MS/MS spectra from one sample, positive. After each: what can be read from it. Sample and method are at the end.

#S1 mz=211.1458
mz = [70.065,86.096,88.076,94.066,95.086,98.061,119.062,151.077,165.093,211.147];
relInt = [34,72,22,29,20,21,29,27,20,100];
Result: Low-mass fragments fit 98.061 C5H8NO+, 95.086 C7H11+, 94.066 C6H8N+, 88.076 C4H10NO+, 86.096 C5H12N+, 70.065 C4H8N+. Observed at 126 s.

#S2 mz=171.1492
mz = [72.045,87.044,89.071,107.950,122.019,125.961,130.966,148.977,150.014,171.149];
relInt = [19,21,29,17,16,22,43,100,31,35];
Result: Tentative composition C9H19N2O+. This scan alone may not settle the call. Much of the strong signal is not assigned to this ion. Observed at 132 s.

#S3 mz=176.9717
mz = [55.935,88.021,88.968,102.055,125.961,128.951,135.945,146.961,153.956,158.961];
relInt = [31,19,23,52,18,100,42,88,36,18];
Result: Reads as inorganic or metal-containing ion. Confidence 0.80. Observed at 148 s.

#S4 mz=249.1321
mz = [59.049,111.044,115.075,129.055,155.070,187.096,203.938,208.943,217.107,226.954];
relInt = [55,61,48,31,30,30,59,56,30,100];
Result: Ion C11H21O6+, likely [M+H]+ of C11H20O6; structure open. Confidence 0.93. Observed at 146 s.
Peak assignments: 217.107 C10H17O5+ (loss of CH4O) | 187.096 C9H15O4+ (loss of C2H6O2) | 155.070 C8H11O3+ (loss of C3H10O3) | 129.055 C6H9O3+ | 115.075 C6H11O2+ | 111.044 C6H7O2+ | 59.049 C3H7O+
Structure candidates for C11H20O6 [M+H]+, most likely first: 6-O-[2-(2-hydroxyethoxy)ethyl] 1-O-methyl hexanedioate, COC(=O)CCCCC(=O)OCCOCCO (in silico) 0.07 | O=C(O)CCCCCC(=O)OCCOCCO (in silico) 0.04 | COCCOC(=O)CCCCC(=O)OCCO (in silico) 0.03 | not listed 0.86

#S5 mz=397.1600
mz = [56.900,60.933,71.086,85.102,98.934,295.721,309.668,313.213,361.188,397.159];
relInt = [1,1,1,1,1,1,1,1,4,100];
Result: Low-mass fragments fit 85.102 C6H13+, 71.086 C5H11+. Observed at 136 s.

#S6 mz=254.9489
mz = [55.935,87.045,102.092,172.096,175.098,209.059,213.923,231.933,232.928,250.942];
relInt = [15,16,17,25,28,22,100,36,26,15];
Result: Tentative composition C7H6Cl3N2O2+. Much of the strong signal is not assigned to this ion. Observed at 138 s.

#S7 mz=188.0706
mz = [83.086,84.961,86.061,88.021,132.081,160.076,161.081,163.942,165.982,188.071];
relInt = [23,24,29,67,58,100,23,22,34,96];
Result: Tentative composition C11H10NO2+. Observed at 145 s.

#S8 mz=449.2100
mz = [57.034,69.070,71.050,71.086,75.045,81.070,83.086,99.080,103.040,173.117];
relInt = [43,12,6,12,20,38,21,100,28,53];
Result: Candidate ion formulas, none certain: C23H33N2O5S+ (score 0.27, explains 92%). Low-mass fragments fit 103.040 C4H7O3+, 83.086 C6H11+, 81.070 C6H9+, 75.045 C3H7O2+, 71.086 C5H11+, 71.050 C4H7O+, 69.070 C5H9+, 57.034 C3H5O+. Observed at 140 s.

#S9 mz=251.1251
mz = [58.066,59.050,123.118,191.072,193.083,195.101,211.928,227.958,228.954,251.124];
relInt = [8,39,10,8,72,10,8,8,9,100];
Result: Tentative composition C12H20NaO4+. Confidence 0.52. Observed at 138 s.
Peak assignments: 251.124 C12H20NaO4+ (precursor) | 195.101 C11H15O3+ (loss of CH5NaO) | 193.083 C9H14NaO3+ (loss of C3H6O) | 59.050 C3H7O+

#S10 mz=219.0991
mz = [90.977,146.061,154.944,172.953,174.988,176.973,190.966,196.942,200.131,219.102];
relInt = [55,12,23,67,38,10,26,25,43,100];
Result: Unknown. Observed at 144 s.

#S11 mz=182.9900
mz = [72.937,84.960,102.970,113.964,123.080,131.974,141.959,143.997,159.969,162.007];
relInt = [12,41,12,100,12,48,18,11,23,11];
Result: Reads as inorganic or metal-containing ion. Confidence 0.80. Observed at 130 s.

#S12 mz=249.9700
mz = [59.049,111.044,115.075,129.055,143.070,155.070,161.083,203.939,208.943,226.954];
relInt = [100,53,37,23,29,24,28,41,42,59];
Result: Reads as inorganic or metal-containing ion. This scan alone may not settle the call. Confidence 0.78. Observed at 143 s.

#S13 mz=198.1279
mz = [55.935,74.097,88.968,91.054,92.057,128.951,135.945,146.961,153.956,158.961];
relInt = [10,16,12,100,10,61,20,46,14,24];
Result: Composition C14H16N+; not identified further. Much of the strong signal is not assigned to this ion. Observed at 132 s.

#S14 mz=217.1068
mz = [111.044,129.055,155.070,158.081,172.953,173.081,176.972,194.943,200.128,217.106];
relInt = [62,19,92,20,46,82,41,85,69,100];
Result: Composition C10H17O5+; not identified further. This scan alone may not settle the call. Observed at 145 s.

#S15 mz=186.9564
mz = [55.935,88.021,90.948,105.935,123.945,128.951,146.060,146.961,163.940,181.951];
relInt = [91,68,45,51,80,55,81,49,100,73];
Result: Reads as inorganic or metal-containing ion. Confidence 0.80. Observed at 135 s.

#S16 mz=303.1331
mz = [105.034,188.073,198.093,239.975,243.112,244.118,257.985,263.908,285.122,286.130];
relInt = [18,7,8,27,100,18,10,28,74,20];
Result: Candidate ion formulas, none certain: C16H19N2O4+ (score 0.90, explains 47%). Top candidate: [M+H]+ of C16H18N2O4. Under C16H19N2O4+: fragment formulas: 285.122 C16H17N2O3+, 243.112 C14H15N2O2+, 105.034 C7H5O+. Mass differences fit H2O to 285.122, C2H4O2 to 243.112. Observed at 143 s.

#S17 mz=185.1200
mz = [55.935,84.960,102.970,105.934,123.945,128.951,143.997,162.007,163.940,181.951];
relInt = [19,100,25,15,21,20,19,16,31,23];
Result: No confident match or formula. Observed at 139 s.

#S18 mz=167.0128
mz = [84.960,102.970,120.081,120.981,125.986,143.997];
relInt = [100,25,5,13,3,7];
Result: Reads as inorganic or metal-containing ion. Confidence 0.80. Observed at 131 s.

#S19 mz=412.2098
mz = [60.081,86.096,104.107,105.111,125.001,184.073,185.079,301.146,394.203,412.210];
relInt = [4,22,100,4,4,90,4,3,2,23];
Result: A weak lead: LPC 9:1;O, C17H34NO8P, [M+H]+. Confidence 0.75. Observed at 132 s.
Peak assignments: 412.210 C17H35NO8P+ (precursor) | 184.073 C5H15NO4P+ | 104.107 C5H14NO+ | 86.096 C5H12N+ | 60.081 C3H10N+

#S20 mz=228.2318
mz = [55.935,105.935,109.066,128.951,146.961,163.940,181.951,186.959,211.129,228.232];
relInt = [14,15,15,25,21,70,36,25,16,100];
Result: Reads as inorganic or metal-containing ion. Confidence 0.80. Observed at 147 s.

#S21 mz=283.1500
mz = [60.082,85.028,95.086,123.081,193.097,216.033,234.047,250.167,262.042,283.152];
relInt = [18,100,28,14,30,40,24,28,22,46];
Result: Tentative composition C13H24NaO5+. This scan alone may not settle the call. Confidence 0.57. Observed at 135 s.
Peak assignments: 283.152 C13H24NaO5+ (precursor) | 123.081 C8H11O+ | 95.086 C7H11+ | 85.028 C4H5O2+

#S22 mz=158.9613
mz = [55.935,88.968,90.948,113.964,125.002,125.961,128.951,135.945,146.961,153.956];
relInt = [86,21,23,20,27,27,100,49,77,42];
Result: Reads as inorganic or metal-containing ion. Confidence 0.80. Observed at 142 s.

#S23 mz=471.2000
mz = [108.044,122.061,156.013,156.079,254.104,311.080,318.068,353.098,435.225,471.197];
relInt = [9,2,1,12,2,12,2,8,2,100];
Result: Mass differences fit HCl to 435.225. Low-mass fragments fit 122.061 C7H8NO+. Observed at 140 s.

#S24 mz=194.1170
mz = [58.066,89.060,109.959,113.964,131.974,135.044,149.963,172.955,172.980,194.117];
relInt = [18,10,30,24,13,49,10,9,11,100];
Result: Composition C11H16NO2+; not identified further. Observed at 127 s.

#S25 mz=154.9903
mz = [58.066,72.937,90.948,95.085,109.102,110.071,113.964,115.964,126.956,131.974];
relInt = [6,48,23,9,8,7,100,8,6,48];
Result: Reads as inorganic or metal-containing ion. Confidence 0.80. Observed at 143 s.

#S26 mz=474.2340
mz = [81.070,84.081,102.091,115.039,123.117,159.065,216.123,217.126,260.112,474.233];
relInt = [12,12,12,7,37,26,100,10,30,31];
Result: Tentative composition C22H36NO10+. Confidence 0.70. Observed at 129 s.
Peak assignments: 474.233 C22H36NO10+ (precursor) | 260.112 C11H18NO6+ | 216.123 C10H18NO4+ | 159.065 C7H11O4+ | 123.117 C9H15+ | 115.039 C5H7O3+ | 102.091 C5H12NO+ | 84.081 C5H10N+ | 81.070 C6H9+

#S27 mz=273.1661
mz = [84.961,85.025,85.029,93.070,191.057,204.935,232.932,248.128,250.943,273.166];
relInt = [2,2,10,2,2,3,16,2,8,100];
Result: Reads as inorganic or metal-containing ion. This scan alone may not settle the call. Confidence 0.77. Observed at 141 s.

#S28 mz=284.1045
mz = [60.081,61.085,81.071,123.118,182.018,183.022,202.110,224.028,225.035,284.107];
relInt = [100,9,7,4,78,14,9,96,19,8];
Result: Low-mass fragments fit 81.071 C6H9+, 60.081 C3H10N+. Observed at 130 s.

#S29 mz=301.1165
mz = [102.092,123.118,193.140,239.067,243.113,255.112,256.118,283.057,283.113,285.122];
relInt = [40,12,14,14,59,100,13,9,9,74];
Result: Candidate ion formulas, none certain: C16H17N2O4+ (score 0.63, explains 56%). Top candidate: [M+H]+ of C16H16N2O4. Under C16H17N2O4+: fragments: 255.112 C15H15N2O2+, 243.113 C14H15N2O2+. Mass differences fit CH2O2 to 255.112. Observed at 144 s.

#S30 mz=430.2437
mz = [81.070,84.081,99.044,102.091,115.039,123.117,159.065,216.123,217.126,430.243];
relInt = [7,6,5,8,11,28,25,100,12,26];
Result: Likely COC(=O)CCC(=O)OCCN1C(C)(C)CC(OC(=O)CCC(=O)OC)CC1(C)C (C21H35NO8, [M+H]+). Class: Carboxylic acids and derivatives. Confidence 0.78. Observed at 146 s.
Peak assignments: 430.243 C21H36NO8+ (precursor) | 216.123 C10H18NO4+ | 159.065 C7H11O4+ (piece *CCOC(=O)CCC(=O)OC) | 123.117 C9H15+ | 115.039 C5H7O3+ (piece *C(=O)CCC(=O)OC) | 102.091 C5H12NO+ | 99.044 C5H7O2+ | 84.081 C5H10N+ tetrahydropyridinium (piperidine type) | 81.070 C6H9+
Structure candidates for C21H35NO8 [M+H]+, most likely first: COC(=O)CCC(=O)OCCN1C(C)(C)CC(OC(=O)CCC(=O)OC)CC1(C)C 0.78 | not listed 0.22

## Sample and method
Organism or sample type: Homo sapiens
Acquired on: Q Exactive
Preparation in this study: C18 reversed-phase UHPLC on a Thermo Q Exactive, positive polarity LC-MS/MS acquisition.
Method: C18 RP-UHPLC, positive mode, Q Exactive
Material: blood plasma
Project: ONR HumanStudy
